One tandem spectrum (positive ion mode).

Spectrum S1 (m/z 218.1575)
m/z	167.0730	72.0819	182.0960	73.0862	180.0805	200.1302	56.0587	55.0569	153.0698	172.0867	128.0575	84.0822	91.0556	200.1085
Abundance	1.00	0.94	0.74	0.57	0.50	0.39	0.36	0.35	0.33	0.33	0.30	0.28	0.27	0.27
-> Low-mass fragments fit 72.0819 C4H10N+. Eluted at 1.8 min.

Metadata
Source given for the study: vinegar
Mass spectrometer: Agilent 5977B,  TripleTOF5600
Material: commercial vinegar
Title: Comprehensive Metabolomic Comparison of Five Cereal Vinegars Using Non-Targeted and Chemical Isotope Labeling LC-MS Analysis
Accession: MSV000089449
